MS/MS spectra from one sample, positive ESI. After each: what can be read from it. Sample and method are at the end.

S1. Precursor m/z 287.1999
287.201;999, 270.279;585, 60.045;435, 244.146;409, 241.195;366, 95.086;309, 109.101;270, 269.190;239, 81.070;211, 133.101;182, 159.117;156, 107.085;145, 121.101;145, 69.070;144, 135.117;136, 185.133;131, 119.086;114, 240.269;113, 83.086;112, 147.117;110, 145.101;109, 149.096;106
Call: Ion formula probably C19H27O2+. Estimated probability 0.70. Observed at 4.9 min.
Peak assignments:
69.070 C5H9+
81.070 C6H9+
83.086 C6H11+
95.086 C7H11+
107.085 C8H11+
109.101 C8H13+
119.086 C9H11+
121.101 C9H13+
133.101 C10H13+
135.117 C10H15+
145.101 C11H13+
147.117 C11H15+
149.096 C10H13O+
159.117 C12H15+
185.133 C14H17+
241.195 C18H25+
269.190 C19H25O+
287.201 precursor

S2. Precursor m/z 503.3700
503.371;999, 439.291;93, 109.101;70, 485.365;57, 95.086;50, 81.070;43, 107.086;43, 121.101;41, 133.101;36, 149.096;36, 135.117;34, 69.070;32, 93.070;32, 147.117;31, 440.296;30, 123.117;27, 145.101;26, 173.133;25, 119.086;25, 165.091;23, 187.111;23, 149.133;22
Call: C31H51O5+; most likely C31H50O5 as [M+H]+. No structure assigned. A better scan would help confirm this. Estimated probability 0.71. Observed at 5.0 min.
Peak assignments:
69.070 C5H9+
81.070 C6H9+
93.070 C7H9+
95.086 C7H11+
107.086 C8H11+
109.101 C8H13+
119.086 C9H11+
121.101 C9H13+
123.117 C9H15+
133.101 C10H13+
135.117 C10H15+
145.101 C11H13+
147.117 C11H15+
149.096 C10H13O+
149.133 C11H17+
165.091 C10H13O2+
173.133 C13H17+
187.111 C13H15O+
485.365 C31H49O4+
503.371 precursor

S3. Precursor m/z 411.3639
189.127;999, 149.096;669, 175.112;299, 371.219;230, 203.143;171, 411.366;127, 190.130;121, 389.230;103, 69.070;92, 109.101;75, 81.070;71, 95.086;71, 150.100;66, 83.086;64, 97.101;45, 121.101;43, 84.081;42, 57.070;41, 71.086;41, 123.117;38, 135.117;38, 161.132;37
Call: [M+H]+ of C29H46O; a weak lead is CC(C)=CCCC(C)CCCC(C)=CCCC1(C)CCc2cc(C)c(C)c(C)c2O1 or something close to it. Estimated probability 0.51. Observed at 5.2 min.
Chance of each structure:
CC(C)=CCCC(C)CCCC(C)=CCCC1(C)CCc2cc(C)c(C)c(C)c2O1 as [M+H]+: 0.09
CC(C)=CCCC(C)CCCC(C)CCCC1(C)CCc2c(C)c(O)c(C)c(C)c2O1 as [M+H-H2O]+: 0.06
CC(C)=CCCC(C)CCCC(C)=CCCC1(C)CCc2c(C)cc(C)c(C)c2O1 as [M+H]+ (in silico): 0.03
not listed: 0.82
Peak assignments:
57.070 C4H9+
69.070 C5H9+
71.086 C5H11+
81.070 C6H9+
83.086 C6H11+
95.086 C7H11+
97.101 C7H13+
109.101 C8H13+
121.101 C9H13+
149.096 C10H13O+
175.112 C12H15O+
189.127 C13H17O+
203.143 C14H19O+
411.366 precursor

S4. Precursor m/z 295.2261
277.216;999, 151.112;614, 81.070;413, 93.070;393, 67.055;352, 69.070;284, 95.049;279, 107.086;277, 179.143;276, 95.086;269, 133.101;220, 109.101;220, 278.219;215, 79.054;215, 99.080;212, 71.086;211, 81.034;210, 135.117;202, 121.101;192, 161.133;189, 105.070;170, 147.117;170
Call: C18H31O3+; most likely C18H30O3 as [M+H]+. No structure assigned. Estimated probability 0.99. Observed at 5.3 min.
Peak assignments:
67.055 C5H7+
69.070 C5H9+
71.086 C5H11+
79.054 C6H7+
81.034 C5H5O+
81.070 C6H9+
93.070 C7H9+
95.049 C6H7O+
95.086 C7H11+
99.080 C6H11O+
105.070 C8H9+
107.086 C8H11+
109.101 C8H13+
121.101 C9H13+
133.101 C10H13+
135.117 C10H15+
147.117 C11H15+
151.112 C10H15O+
161.133 C12H17+
179.143 C12H19O+
277.216 C18H29O2+

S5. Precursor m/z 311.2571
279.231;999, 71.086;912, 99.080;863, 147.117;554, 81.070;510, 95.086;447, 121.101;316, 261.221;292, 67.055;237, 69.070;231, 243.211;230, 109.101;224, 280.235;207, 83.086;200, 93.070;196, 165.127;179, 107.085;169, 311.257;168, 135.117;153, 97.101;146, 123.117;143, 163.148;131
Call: A weak lead: FA 18:2;O methyl ester, C19H34O3, [M+H]+. Estimated probability 0.65. Observed at 5.3 min.
Peak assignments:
67.055 C5H7+
69.070 C5H9+
71.086 C5H11+
81.070 C6H9+
83.086 C6H11+
93.070 C7H9+
95.086 C7H11+
97.101 C7H13+
99.080 C6H11O+
107.085 C8H11+
109.101 C8H13+
121.101 C9H13+
123.117 C9H15+
135.117 C10H15+
147.117 C11H15+
163.148 C12H19+
165.127 C11H17O+
243.211 C18H27+
261.221 C18H29O+
279.231 C18H31O2+
311.257 precursor

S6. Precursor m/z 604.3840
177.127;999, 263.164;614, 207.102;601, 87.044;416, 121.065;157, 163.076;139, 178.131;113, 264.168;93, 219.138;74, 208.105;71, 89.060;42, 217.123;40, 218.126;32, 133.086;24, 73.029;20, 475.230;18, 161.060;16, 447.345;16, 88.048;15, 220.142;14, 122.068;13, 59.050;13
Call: Likely Cc1cc(CCC(=O)OCCOCCOCCOC(=O)CCc2cc(C)c(O)c(C(C)(C)C)c2)cc(C(C)(C)C)c1O (C34H50O8, [M+NH4]+). Class: Benzene and substituted derivatives. Estimated probability 0.85. Observed at 5.5 min.
Chance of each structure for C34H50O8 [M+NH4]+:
Cc1cc(CCC(=O)OCCOCCOCCOC(=O)CCc2cc(C)c(O)c(C(C)(C)C)c2)cc(C(C)(C)C)c1O: 0.85
not listed: 0.15
Peak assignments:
87.044 C4H7O2+
121.065 C8H9O+
163.076 C10H11O2+
177.127 C12H17O+ from *Cc1cc(C)c(O)c(C(C)(C)C)c1
207.102 C12H15O3+
217.123 C14H17O2+
219.138 C14H19O2+ from *C(=O)CCc1cc(C)c(O)c(C(C)(C)C)c1
263.164 C16H23O3+ from *CCOC(=O)CCc1cc(C)c(O)c(C(C)(C)C)c1

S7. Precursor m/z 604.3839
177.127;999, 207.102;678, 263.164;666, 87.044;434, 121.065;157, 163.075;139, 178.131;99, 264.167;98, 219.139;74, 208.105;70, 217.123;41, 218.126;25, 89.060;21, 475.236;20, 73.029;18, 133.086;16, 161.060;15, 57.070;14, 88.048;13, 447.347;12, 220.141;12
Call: Likely Cc1cc(CCC(=O)OCCOCCOCCOC(=O)CCc2cc(C)c(O)c(C(C)(C)C)c2)cc(C(C)(C)C)c1O (C34H50O8, [M+NH4]+). Estimated probability 0.85. Observed at 5.7 min.
Chance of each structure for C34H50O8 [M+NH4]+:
Cc1cc(CCC(=O)OCCOCCOCCOC(=O)CCc2cc(C)c(O)c(C(C)(C)C)c2)cc(C(C)(C)C)c1O: 0.85
not listed: 0.15
Peak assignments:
87.044 C4H7O2+
121.065 C8H9O+
163.075 C10H11O2+
177.127 C12H17O+ from *Cc1cc(C)c(O)c(C(C)(C)C)c1
207.102 C12H15O3+
217.123 C14H17O2+
219.139 C14H19O2+ from *C(=O)CCc1cc(C)c(O)c(C(C)(C)C)c1
263.164 C16H23O3+ from *CCOC(=O)CCc1cc(C)c(O)c(C(C)(C)C)c1

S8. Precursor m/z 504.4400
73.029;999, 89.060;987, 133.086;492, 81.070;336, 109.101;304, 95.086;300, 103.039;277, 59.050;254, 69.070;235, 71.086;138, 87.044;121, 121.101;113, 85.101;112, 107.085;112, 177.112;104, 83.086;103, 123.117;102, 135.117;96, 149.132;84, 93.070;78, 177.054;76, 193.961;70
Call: C32H58NO3+; most likely C32H54O3 as [M+NH4]+. No structure assigned. A better scan would help confirm this. Estimated probability 0.75. Observed at 5.8 min.
Peak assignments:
59.050 C3H7O+
69.070 C5H9+
71.086 C5H11+
73.029 C3H5O2+
81.070 C6H9+
83.086 C6H11+
85.101 C6H13+
87.044 C4H7O2+
93.070 C7H9+
95.086 C7H11+
103.039 C4H7O3+
107.085 C8H11+
109.101 C8H13+
121.101 C9H13+
123.117 C9H15+
135.117 C10H15+
149.132 C11H17+
177.054 C10H9O3+

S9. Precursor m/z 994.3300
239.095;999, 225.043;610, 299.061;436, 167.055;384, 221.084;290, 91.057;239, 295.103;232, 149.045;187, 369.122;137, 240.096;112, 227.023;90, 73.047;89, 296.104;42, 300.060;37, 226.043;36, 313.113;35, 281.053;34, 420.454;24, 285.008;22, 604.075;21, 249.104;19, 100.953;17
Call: Likely siloxane background ion. Estimated probability 0.95. Observed at 5.8 min.

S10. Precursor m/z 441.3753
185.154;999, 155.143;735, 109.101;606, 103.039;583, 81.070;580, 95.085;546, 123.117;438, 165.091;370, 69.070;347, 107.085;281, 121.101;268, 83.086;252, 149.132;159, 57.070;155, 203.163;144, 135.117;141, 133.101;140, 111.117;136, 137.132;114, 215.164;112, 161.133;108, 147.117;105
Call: Ion formula C30H49O2+; adduct and structure open. Class: Prenol lipids. A better scan would help confirm this. Estimated probability 0.95. Observed at 5.8 min.
Chance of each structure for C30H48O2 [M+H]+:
allobetulone, CC1(C)CCC23CCC4(C)C(CCC5C6(C)CCC(=O)C(C)(C)C6CCC54C)C2C1OC3: 0.06
Betulinaldehyde, C=C(C)C1CCC2(C=O)CCC3(C)C(CCC4C5(C)CCC(O)C(C)(C)C5CCC43C)C12: 0.04
CC1(C)CCC23CCC4(C)C(CCC5C6(C)C(=O)CCC(C)(C)C6CCC54C)C2C1OC3: 0.03
C=C(C=O)C1CCC2(C)CCC3(C)C(CCC4C5(C)CCC(O)C(C)(C)C5CCC43C)C12: 0.03
not listed: 0.84
Peak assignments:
57.070 C4H9+
69.070 C5H9+
81.070 C6H9+
83.086 C6H11+
95.085 C7H11+
107.085 C8H11+
109.101 C8H13+
111.117 C8H15+
121.101 C9H13+
123.117 C9H15+
133.101 C10H13+
135.117 C10H15+
137.132 C10H17+
147.117 C11H15+
149.132 C11H17+
155.143 C10H19O+
161.133 C12H17+
165.091 C10H13O2+
185.154 C11H21O2+

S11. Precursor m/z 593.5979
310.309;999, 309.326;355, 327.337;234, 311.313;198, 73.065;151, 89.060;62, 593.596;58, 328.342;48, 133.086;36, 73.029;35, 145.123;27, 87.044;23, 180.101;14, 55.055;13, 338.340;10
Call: [M+H]+ of C38H76N2O2; probably CCCCCCCCCCCCCCCCCC(=O)NCCNC(=O)CCCCCCCCCCCCCCCCC or a near isomer. Estimated probability 0.74. Observed at 5.8 min.
Chance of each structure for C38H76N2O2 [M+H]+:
CCCCCCCCCCCCCCCCCC(=O)NCCNC(=O)CCCCCCCCCCCCCCCCC: 0.74
not listed: 0.26
Peak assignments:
73.065 C4H9O+
309.326 C20H41N2+
310.309 C20H40NO+
327.337 C20H43N2O+
593.596 precursor

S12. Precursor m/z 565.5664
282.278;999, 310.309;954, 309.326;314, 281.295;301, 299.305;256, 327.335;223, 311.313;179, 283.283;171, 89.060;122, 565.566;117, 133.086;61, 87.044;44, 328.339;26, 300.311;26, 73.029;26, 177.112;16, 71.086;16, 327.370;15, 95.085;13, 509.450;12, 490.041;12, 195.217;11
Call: [M+H]+ of C36H72N2O2; probably N-[2-(hexadecanoylamino)ethyl]octadecanamide, CCCCCCCCCCCCCCCCCC(=O)NCCNC(=O)CCCCCCCCCCCCCCC or a near isomer. Estimated probability 0.73. Observed at 5.8 min.
Chance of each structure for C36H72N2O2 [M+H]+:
N-[2-(hexadecanoylamino)ethyl]octadecanamide, CCCCCCCCCCCCCCCCCC(=O)NCCNC(=O)CCCCCCCCCCCCCCC: 0.73
not listed: 0.27
Peak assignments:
87.044 C4H7O2+
281.295 C18H37N2+
282.278 C18H36NO+
299.305 C18H39N2O+
309.326 C20H41N2+
310.309 C20H40NO+
327.335 C20H43N2O+
565.566 precursor

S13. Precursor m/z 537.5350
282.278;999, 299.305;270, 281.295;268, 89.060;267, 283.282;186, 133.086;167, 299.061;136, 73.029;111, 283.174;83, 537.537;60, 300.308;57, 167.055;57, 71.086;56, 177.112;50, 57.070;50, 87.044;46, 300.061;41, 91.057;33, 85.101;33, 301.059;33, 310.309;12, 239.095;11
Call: [M+H]+ of C34H68N2O2; a weak lead is N-[2-(hexadecanoylamino)ethyl]hexadecanamide, CCCCCCCCCCCCCCCC(=O)NCCNC(=O)CCCCCCCCCCCCCCC or something close to it. Estimated probability 0.68. Observed at 5.8 min.
Chance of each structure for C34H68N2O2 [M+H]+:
N-[2-(hexadecanoylamino)ethyl]hexadecanamide, CCCCCCCCCCCCCCCC(=O)NCCNC(=O)CCCCCCCCCCCCCCC: 0.68
2-hexyl-N-[2-(2-hexyldecanoylamino)ethyl]decanamide, CCCCCCCCC(CCCCCC)C(=O)NCCNC(=O)C(CCCCCC)CCCCCCCC: 0.05
not listed: 0.27
Peak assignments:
57.070 C4H9+
71.086 C5H11+
73.029 C3H5O2+
87.044 C4H7O2+
281.295 C18H37N2+
282.278 C18H36NO+
299.305 C18H39N2O+
537.537 precursor

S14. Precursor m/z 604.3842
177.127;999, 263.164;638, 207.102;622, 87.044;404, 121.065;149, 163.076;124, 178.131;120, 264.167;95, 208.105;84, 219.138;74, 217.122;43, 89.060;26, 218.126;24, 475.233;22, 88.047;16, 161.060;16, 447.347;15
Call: Likely Cc1cc(CCC(=O)OCCOCCOCCOC(=O)CCc2cc(C)c(O)c(C(C)(C)C)c2)cc(C(C)(C)C)c1O (C34H50O8, [M+NH4]+). Estimated probability 0.85. Observed at 5.9 min.
Chance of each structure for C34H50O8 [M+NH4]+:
Cc1cc(CCC(=O)OCCOCCOCCOC(=O)CCc2cc(C)c(O)c(C(C)(C)C)c2)cc(C(C)(C)C)c1O: 0.85
not listed: 0.15
Peak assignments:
87.044 C4H7O2+
121.065 C8H9O+
163.076 C10H11O2+
177.127 C12H17O+ from *Cc1cc(C)c(O)c(C(C)(C)C)c1
207.102 C12H15O3+
217.122 C14H17O2+
219.138 C14H19O2+ from *C(=O)CCc1cc(C)c(O)c(C(C)(C)C)c1
263.164 C16H23O3+ from *CCOC(=O)CCc1cc(C)c(O)c(C(C)(C)C)c1

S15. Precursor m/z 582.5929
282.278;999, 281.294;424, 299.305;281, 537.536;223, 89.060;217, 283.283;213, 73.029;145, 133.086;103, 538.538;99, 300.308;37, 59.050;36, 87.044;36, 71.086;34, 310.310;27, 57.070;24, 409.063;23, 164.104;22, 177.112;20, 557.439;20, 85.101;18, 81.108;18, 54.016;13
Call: Ion formula probably C36H76N3O2+. Estimated probability 0.58. Observed at 5.9 min.
Chance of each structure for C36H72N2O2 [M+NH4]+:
N-[2-(hexadecanoylamino)ethyl]octadecanamide, CCCCCCCCCCCCCCCCCC(=O)NCCNC(=O)CCCCCCCCCCCCCCC: 0.16
not listed: 0.84
Peak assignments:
73.029 C3H5O2+
281.294 C18H37N2+
282.278 C18H36NO+
299.305 C18H39N2O+
537.536 C34H69N2O2+

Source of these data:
Sample origin: Rattus norvegicus
Instrument: Q Exactive
This injection: material: feces
Title: ONR RatStudy
